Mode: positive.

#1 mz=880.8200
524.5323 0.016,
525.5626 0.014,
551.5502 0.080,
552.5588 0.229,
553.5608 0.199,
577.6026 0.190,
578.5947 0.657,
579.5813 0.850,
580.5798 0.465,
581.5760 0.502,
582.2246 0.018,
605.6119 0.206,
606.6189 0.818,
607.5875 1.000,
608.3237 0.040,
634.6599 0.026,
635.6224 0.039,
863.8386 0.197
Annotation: Best ion formula, uncertain: C55H108NO6+. The selected precursor is its M+2 isotope peak. It comes off at 70.3 min.

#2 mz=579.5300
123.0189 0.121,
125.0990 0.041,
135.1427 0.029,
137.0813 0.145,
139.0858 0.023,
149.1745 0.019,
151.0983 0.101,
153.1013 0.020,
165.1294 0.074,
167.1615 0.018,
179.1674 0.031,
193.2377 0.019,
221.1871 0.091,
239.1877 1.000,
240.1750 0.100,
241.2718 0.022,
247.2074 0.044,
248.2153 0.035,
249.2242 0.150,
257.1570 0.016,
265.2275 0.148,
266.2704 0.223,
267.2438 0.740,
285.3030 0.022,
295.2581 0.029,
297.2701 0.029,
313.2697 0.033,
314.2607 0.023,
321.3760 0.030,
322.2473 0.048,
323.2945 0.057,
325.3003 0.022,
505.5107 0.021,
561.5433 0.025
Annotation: The ion is C37H71O4+. This scan alone may not settle the call. It comes off at 70.4 min.

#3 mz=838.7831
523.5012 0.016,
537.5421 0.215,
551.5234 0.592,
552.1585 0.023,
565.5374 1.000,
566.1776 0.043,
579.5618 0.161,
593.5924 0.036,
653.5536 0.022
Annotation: Best ion formula, uncertain: C52H104NO6+. This scan alone may not settle the call. It comes off at 70.5 min.

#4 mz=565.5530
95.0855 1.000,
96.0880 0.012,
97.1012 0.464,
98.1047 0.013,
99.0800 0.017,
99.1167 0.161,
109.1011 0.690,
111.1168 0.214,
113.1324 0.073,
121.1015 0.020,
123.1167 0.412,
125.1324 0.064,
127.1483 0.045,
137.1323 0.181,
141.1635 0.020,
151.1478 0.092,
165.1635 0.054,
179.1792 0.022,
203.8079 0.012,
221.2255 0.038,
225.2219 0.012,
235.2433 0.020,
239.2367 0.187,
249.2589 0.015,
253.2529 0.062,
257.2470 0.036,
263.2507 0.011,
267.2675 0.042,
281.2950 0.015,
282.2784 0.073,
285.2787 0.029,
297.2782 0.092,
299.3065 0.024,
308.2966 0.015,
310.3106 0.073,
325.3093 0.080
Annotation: Tentative formulas, best first: C37H73O3+ (93% of fragment height). If right, neutral C37H72O3, [M+H]+. Under C37H73O3+: fragments: 325.3093 C21H41O2+, 297.2782 C19H37O2+, 267.2675 C18H35O+, 253.2529 C17H33O+, 239.2367 C16H31O+, 165.1635 C12H21+, 151.1478 C11H19+, 137.1323 C10H17+, 127.1483 C9H19+, 125.1324 C9H17+, 123.1167 C9H15+, 113.1324 C8H17+, 111.1168 C8H15+, 109.1011 C8H13+, 99.1167 C7H15+, 97.1012 C7H13+, 95.0855 C7H11+. It comes off at 70.6 min.

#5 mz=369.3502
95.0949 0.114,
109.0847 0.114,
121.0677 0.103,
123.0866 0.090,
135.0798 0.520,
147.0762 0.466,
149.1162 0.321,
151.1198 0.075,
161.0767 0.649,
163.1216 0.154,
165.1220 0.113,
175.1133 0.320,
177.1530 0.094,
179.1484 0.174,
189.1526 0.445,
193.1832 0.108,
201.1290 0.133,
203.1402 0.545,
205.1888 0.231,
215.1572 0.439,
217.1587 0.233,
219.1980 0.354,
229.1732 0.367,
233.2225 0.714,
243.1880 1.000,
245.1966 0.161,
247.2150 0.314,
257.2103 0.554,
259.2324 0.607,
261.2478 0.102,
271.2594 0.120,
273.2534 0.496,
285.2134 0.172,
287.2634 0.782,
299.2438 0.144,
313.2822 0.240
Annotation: The ion is C27H45+. This scan alone may not settle the call. Some main peaks are unassigned, so the spectrum may be mixed. It comes off at 70.7 min.

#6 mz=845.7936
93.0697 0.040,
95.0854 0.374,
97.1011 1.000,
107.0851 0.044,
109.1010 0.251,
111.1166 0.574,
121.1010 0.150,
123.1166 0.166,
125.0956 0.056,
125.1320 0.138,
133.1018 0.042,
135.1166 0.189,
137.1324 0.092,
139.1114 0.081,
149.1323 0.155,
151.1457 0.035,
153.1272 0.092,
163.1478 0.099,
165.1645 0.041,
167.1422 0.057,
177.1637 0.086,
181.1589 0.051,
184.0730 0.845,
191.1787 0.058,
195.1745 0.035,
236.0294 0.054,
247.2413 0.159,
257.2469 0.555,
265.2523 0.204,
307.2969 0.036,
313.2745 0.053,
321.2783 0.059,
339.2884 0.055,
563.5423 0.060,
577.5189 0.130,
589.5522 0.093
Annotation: Fragments with one fitting formula: 163.1478 C12H19+, 153.1272 C10H17O+, 149.1323 C11H17+, 139.1114 C9H15O+, 137.1324 C10H17+, 135.1166 C10H15+, 125.1320 C9H17+, 123.1166 C9H15+, 121.1010 C9H13+, 111.1166 C8H15+, 109.1010 C8H13+, 97.1011 C7H13+, 95.0854 C7H11+. It comes off at 70.9 min.

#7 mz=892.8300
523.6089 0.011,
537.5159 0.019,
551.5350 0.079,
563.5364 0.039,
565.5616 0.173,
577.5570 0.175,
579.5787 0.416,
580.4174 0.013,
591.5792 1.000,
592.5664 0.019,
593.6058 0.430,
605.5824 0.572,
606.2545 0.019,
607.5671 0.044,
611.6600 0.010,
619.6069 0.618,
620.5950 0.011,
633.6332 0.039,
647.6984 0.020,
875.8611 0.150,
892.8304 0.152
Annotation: The ion is C56H110NO6+. This scan alone may not settle the call. It comes off at 71.1 min.

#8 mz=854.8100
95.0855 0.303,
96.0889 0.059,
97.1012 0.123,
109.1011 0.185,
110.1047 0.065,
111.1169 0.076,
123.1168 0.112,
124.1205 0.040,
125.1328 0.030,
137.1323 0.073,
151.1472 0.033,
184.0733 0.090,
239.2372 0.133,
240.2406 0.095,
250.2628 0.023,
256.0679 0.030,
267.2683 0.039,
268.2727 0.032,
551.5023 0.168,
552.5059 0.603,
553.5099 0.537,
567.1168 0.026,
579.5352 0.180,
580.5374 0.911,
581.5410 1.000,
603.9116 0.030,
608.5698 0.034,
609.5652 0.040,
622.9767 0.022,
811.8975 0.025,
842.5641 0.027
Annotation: Fragments with one fitting formula: 137.1323 C10H17+, 123.1168 C9H15+, 111.1169 C8H15+, 109.1011 C8H13+, 97.1012 C7H13+, 95.0855 C7H11+. It comes off at 71.3 min.

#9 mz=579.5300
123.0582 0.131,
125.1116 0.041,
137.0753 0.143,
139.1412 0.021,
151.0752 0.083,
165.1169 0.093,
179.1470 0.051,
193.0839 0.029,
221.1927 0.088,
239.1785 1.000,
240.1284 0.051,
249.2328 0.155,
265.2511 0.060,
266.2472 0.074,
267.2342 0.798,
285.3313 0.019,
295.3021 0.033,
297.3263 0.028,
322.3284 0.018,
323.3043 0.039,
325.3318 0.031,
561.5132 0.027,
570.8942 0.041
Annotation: The ion is C37H71O4+. This scan alone may not settle the call. It comes off at 71.4 min.

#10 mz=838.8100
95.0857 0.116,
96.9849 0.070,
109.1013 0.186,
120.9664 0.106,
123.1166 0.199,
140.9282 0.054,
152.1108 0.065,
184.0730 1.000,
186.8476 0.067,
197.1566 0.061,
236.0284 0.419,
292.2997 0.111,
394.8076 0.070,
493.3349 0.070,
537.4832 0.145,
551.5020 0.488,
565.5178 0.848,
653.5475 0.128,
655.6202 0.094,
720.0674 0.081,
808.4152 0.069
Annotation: Fragments with one fitting formula: 123.1166 C9H15+, 109.1013 C8H13+, 95.0857 C7H11+. It comes off at 71.6 min.

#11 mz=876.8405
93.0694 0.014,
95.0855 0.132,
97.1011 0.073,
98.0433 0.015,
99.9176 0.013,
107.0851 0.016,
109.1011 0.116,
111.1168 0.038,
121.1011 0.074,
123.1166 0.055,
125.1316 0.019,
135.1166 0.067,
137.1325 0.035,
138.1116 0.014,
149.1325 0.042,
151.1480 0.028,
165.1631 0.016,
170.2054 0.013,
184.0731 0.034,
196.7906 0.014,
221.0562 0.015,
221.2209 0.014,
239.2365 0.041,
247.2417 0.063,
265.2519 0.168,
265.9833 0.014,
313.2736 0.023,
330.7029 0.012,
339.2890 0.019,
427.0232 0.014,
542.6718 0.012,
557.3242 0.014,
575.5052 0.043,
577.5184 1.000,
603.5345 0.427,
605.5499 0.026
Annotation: Fragments with one fitting formula: 135.1166 C10H15+, 123.1166 C9H15+, 121.1011 C9H13+, 109.1011 C8H13+, 97.1011 C7H13+, 95.0855 C7H11+. It comes off at 71.7 min.

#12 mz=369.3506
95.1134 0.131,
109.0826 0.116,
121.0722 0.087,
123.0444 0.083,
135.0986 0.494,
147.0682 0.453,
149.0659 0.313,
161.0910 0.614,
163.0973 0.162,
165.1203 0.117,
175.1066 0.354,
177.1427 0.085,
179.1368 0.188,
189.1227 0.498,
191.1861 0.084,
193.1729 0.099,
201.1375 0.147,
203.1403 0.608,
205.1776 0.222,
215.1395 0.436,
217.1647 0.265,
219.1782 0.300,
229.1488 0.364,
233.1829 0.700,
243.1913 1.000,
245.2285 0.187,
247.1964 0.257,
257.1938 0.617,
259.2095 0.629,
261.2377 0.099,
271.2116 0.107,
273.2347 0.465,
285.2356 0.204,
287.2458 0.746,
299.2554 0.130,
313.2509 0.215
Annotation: The ion is C27H45+. This scan alone may not settle the call. Some main peaks are unassigned, so the spectrum may be mixed. It comes off at 72.0 min.

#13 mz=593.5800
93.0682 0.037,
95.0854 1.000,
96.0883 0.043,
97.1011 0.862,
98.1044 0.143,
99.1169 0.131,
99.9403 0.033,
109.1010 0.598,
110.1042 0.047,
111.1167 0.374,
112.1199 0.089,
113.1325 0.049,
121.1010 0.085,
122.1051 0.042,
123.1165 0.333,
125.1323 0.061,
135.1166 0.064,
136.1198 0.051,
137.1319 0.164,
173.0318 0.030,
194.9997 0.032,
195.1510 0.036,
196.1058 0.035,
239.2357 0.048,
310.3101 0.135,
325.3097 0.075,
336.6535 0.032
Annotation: Fragments with one fitting formula: 137.1319 C10H17+, 135.1166 C10H15+, 125.1323 C9H17+, 123.1165 C9H15+, 121.1010 C9H13+, 111.1167 C8H15+, 109.1010 C8H13+, 99.1169 C7H15+, 97.1011 C7H13+, 95.0854 C7H11+. It comes off at 72.3 min.

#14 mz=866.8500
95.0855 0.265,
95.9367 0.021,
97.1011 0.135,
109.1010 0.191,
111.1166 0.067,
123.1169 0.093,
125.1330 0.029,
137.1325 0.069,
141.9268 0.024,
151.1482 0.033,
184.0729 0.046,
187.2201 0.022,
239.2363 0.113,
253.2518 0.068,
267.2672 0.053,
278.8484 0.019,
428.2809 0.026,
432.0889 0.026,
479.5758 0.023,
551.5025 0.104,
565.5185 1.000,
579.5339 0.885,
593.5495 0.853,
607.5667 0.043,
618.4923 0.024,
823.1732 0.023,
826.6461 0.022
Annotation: Best ion formula, uncertain: C55H112NO5+. This scan alone may not settle the call. Some main peaks are unassigned, so the spectrum may be mixed. It comes off at 72.4 min.

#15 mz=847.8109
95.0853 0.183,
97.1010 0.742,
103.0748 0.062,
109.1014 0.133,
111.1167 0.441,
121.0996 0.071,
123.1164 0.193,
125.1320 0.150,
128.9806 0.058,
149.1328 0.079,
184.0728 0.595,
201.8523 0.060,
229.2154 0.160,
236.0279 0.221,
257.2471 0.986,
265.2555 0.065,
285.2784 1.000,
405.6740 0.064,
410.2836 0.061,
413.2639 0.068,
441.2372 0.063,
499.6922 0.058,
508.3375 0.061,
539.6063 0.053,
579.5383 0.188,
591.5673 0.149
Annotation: Fragments with one fitting formula: 149.1328 C11H17+, 125.1320 C9H17+, 123.1164 C9H15+, 111.1167 C8H15+, 109.1014 C8H13+, 97.1010 C7H13+, 95.0853 C7H11+. It comes off at 72.5 min.

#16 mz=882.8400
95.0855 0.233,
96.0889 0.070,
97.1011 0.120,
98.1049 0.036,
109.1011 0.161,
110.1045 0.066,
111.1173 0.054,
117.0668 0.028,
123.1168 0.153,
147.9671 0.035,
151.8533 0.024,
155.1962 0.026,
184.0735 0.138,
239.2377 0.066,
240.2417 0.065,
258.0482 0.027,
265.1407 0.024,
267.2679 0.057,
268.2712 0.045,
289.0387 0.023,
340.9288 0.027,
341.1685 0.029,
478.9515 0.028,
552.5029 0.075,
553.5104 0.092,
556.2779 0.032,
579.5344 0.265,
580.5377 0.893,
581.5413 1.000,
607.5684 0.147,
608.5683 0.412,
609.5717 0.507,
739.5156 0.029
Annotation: Fragments with one fitting formula: 123.1168 C9H15+, 111.1173 C8H15+, 109.1011 C8H13+, 97.1011 C7H13+, 95.0855 C7H11+. It comes off at 73.1 min.

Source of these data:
Organism: Homo sapiens
Mass spectrometer: LTQ Orbitrap Velos
Preparation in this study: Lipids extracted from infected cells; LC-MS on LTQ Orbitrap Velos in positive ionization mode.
Sample metadata: dose: MOI 5; time: 60 h post-infection; method: lipidomics, positive ionization, LTQ Orbitrap Velos; treatment: icSARS-CoV infection; strain: 2B4; material: cells
Title: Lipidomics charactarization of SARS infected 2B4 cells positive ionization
